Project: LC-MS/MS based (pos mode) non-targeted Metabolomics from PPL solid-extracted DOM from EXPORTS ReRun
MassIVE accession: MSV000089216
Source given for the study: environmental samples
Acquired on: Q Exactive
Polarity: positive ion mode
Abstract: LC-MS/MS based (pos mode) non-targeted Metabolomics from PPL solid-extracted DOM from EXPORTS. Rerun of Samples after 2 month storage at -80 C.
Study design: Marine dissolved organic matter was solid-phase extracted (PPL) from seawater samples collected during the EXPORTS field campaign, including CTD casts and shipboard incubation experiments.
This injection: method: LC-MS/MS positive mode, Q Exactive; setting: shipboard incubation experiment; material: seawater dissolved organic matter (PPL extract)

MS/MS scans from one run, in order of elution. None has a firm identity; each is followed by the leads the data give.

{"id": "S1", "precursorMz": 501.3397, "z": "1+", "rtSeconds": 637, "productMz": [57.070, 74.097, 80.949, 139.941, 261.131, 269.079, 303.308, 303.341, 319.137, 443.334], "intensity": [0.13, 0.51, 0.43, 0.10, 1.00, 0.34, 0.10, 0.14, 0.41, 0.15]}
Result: Tentative composition C25H50NaO8+. This ion alone may not settle the call.

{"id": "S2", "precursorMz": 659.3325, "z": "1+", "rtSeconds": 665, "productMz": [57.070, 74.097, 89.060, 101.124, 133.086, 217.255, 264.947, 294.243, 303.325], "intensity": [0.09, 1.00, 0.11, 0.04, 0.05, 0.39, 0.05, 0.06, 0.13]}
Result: By mass alone: 133.086 C6H13O3+, 89.060 C4H9O2+, 74.097 C4H12N+, 57.070 C4H9+. No formula scored well. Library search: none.

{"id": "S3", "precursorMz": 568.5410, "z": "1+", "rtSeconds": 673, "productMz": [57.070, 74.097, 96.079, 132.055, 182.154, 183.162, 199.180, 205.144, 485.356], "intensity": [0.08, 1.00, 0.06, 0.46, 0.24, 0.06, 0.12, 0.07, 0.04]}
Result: By mass alone: 74.097 C4H12N+, 57.070 C4H9+. No formula scored well. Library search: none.

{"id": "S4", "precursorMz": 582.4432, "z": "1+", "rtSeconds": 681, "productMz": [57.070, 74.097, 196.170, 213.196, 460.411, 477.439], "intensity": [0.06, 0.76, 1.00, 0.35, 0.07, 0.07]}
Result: By mass alone: 74.097 C4H12N+, 57.070 C4H9+. No formula scored well. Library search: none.

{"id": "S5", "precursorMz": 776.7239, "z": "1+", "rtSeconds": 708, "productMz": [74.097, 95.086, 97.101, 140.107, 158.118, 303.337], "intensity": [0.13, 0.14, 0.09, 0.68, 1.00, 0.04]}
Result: By mass alone: 158.118 C8H16NO2+, 140.107 C8H14NO+, 97.101 C7H13+, 95.086 C7H11+, 74.097 C4H12N+. No formula scored well. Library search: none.

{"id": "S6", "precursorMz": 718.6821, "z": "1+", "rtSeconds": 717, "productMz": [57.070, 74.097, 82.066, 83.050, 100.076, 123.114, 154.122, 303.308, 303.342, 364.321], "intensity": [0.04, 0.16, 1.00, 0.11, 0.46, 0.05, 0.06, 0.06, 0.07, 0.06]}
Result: By mass alone: 100.076 C5H10NO+, 83.050 C5H7O+, 82.066 C5H8N+. Tentative formulas, best first: C45H88N3O3+ 0.43. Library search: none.

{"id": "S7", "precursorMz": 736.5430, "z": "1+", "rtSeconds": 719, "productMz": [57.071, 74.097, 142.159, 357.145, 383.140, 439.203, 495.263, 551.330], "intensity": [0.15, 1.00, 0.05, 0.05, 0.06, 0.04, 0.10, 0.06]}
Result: By mass alone: 142.159 C9H20N+, 74.097 C4H12N+. No formula scored well. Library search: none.

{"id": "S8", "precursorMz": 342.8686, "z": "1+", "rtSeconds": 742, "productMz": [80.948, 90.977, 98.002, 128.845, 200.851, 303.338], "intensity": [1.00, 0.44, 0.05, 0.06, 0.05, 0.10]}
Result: Likely inorganic or metal-containing ion.

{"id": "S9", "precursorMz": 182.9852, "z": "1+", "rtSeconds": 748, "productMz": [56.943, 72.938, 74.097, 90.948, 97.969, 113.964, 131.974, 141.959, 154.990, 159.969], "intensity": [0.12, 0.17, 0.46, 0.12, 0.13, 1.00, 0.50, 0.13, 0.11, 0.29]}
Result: Likely inorganic or metal-containing ion.

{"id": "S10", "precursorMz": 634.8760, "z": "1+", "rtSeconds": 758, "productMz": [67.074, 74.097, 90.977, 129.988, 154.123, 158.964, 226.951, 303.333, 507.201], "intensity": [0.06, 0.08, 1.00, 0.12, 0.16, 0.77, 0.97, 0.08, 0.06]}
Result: Likely inorganic or metal-containing ion.

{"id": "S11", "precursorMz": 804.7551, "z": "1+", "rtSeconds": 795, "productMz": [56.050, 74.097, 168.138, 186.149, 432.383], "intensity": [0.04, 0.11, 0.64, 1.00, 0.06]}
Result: By mass alone: 168.138 C10H18NO+, 74.097 C4H12N+. No formula scored well. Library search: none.

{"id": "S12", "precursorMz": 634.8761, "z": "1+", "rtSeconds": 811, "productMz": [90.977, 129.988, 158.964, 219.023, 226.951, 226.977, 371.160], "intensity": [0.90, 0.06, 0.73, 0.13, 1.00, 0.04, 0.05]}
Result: Likely inorganic or metal-containing ion.

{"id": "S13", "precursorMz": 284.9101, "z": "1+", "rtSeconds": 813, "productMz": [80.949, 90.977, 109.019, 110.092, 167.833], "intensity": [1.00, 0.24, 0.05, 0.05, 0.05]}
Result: Likely inorganic or metal-containing ion.

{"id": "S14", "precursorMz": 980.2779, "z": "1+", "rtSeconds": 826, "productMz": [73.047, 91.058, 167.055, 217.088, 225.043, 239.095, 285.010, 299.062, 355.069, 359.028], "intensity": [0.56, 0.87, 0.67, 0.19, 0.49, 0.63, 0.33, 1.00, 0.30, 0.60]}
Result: Likely siloxane background ion.

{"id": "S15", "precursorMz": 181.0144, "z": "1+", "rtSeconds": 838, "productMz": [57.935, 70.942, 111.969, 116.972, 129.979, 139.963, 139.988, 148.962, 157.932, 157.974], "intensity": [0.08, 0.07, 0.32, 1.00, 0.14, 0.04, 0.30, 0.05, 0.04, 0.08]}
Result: Likely inorganic or metal-containing ion.

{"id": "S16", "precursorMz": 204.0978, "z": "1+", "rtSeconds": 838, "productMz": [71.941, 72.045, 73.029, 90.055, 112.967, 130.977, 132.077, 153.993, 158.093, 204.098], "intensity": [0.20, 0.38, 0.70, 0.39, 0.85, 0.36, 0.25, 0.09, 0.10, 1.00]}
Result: Tentative composition C7H14N3O4+. A better scan would help confirm this.
Peaks:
  204.098 = precursor
  158.093 = C6H12N3O2+
  132.077 = C4H10N3O2+
  90.055 = C3H8NO2+
  73.029 = C3H5O2+
  72.045 = C3H6NO+

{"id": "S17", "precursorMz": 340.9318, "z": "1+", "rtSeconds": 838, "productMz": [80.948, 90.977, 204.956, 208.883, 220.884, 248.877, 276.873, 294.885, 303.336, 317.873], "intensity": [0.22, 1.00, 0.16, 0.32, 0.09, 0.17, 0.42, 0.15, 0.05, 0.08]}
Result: Likely inorganic or metal-containing ion.

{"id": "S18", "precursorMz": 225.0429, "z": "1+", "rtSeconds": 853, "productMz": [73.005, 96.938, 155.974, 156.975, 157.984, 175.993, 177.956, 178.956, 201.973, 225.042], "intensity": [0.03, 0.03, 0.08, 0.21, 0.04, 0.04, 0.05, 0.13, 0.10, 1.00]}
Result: Likely inorganic or metal-containing ion.

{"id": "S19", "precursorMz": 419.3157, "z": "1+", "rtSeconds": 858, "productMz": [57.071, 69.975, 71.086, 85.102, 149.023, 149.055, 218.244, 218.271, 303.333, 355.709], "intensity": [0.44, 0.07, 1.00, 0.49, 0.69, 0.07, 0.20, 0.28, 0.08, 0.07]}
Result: Likely formula C26H42O4 ([M+H]+, ion C26H43O4+). Likely class: Benzene and substituted derivatives.
Peaks:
  149.023 = C8H5O3+
  85.102 = C6H13+
  71.086 = C5H11+
  57.071 = C4H9+
Chance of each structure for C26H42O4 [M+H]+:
  0.30 Diisononyl phthalate, CC(C)CCCCCCOC(=O)c1ccccc1C(=O)OCCCCCCC(C)C
  0.05 Bis(3,5,5-trimethylhexyl) phthalate, CC(CCOC(=O)c1ccccc1C(=O)OCCC(C)CC(C)(C)C)CC(C)(C)C
  0.03 bis(2,4-dimethylheptyl) benzene-1,2-dicarboxylate, CCCC(C)CC(C)COC(=O)c1ccccc1C(=O)OCC(C)CC(C)CCC
  0.62 not listed

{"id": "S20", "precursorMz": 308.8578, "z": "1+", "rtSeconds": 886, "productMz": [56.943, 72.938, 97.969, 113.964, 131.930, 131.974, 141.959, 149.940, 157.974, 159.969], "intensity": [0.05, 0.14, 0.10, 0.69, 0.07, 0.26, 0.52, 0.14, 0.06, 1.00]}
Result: Likely inorganic or metal-containing ion.

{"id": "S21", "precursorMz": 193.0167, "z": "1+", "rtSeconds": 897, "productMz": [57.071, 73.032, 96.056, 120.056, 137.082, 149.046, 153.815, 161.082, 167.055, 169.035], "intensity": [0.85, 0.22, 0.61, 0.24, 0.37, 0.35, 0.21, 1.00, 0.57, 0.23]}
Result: Probably not a sample metabolite as such: magnesium adduct ion, MgC8H9O2S+. A better scan would help confirm this.

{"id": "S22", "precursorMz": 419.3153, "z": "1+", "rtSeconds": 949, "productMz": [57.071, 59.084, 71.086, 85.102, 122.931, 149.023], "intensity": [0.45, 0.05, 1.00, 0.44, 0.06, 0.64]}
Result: Likely formula C26H42O4 ([M+H]+, ion C26H43O4+).
Peaks:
  149.023 = C8H5O3+
  85.102 = C6H13+
  71.086 = C5H11+
  57.071 = C4H9+
Chance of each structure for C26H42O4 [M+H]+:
  0.30 Diisononyl phthalate, CC(C)CCCCCCOC(=O)c1ccccc1C(=O)OCCCCCCC(C)C
  0.05 Bis(3,5,5-trimethylhexyl) phthalate, CC(CCOC(=O)c1ccccc1C(=O)OCCC(C)CC(C)(C)C)CC(C)(C)C
  0.03 bis(2,4-dimethylheptyl) benzene-1,2-dicarboxylate, CCCC(C)CC(C)COC(=O)c1ccccc1C(=O)OCC(C)CC(C)CCC
  0.62 not listed
